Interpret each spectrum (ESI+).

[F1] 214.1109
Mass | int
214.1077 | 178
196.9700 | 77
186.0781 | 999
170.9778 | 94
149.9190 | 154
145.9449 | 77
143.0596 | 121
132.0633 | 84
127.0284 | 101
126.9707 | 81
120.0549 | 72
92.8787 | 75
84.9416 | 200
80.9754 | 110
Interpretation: Formula: undetermined. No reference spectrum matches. Observed at 176 s.

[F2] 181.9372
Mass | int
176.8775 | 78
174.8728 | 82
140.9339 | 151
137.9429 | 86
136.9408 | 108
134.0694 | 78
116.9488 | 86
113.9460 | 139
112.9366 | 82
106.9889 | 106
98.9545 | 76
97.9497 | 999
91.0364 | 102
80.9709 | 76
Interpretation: Likely inorganic or metal-containing ion. Estimated probability 0.65. Observed at 106 s.

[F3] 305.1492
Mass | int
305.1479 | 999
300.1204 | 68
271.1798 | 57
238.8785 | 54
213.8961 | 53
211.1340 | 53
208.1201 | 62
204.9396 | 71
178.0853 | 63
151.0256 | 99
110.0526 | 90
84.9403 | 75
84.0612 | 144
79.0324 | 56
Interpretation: Best ion formula, uncertain: C16H21N2O4+. May be an in-source fragment. Observed at 145 s.

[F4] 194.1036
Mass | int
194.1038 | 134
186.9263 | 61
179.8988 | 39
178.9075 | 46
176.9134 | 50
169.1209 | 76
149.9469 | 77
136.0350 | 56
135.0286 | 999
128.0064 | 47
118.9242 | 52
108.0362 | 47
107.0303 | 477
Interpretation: Best ion formula, uncertain: C8H12N5O+. A better scan would help confirm this. Observed at 95 s.

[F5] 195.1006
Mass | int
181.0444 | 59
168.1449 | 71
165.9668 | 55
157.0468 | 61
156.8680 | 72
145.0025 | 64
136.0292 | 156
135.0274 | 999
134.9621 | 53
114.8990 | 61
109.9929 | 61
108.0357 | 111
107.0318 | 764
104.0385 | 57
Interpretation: Best ion formula, uncertain: C11H15O3+. A better scan would help confirm this. Much of the strong signal is not assigned to this ion. Observed at 217 s.

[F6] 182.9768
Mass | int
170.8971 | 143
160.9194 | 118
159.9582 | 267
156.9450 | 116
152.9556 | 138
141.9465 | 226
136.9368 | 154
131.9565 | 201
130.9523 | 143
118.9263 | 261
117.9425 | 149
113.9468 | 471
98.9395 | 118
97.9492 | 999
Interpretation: Likely inorganic or metal-containing ion. Estimated probability 0.65. Observed at 81 s.

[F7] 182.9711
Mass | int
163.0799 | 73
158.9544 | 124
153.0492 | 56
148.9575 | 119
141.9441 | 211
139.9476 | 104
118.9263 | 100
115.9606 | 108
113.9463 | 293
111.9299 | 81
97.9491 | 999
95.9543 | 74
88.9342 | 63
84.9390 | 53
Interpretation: Likely inorganic or metal-containing ion. Estimated probability 0.65. Observed at 90 s.

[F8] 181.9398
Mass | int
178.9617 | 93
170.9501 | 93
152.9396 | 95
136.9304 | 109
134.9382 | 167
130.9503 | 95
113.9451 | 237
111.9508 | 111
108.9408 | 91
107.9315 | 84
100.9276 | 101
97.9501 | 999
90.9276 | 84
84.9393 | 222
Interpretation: Likely inorganic or metal-containing ion. Estimated probability 0.65. Observed at 132 s.

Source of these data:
Mass spectrometer: maXis
Method: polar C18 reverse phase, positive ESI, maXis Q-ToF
Run type: blank
Study: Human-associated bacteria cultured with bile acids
Keywords: bacteria, cultures, bile acids, anaerobes, LC-MS/MS, metabolomics
